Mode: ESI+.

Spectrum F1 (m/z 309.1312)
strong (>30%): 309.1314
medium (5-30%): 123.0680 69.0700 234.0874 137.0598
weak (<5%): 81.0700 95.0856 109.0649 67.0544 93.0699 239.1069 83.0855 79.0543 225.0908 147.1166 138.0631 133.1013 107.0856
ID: Tentative composition C14H22NaO6+. This scan alone may not settle the call. Estimated probability 0.73. Retention time: 7.3 min.
Peaks:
  67.0544 C5H7+
  69.0700 C5H9+
  79.0543 C6H7+
  81.0700 C6H9+
  83.0855 C6H11+
  93.0699 C7H9+
  95.0856 C7H11+
  107.0856 C8H11+
  109.0649 C7H9O+
  133.1013 C10H13+ (loss of C4H9NaO6)
  137.0598 C8H9O2+ (loss of C6H13NaO4)
  147.1166 C11H15+ (loss of C3H7NaO6)
  309.1314 C14H22NaO6+ (precursor)

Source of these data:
Source: Alternaria
MS platform: Q Exactive
Material: fungal culture extract
Extract: ethyl acetate
Time: 3 weeks
Method: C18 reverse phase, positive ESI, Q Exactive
Data set: Chemical and Genetic Fungal Diversity
Keywords: LCMS, ALTERNARIA
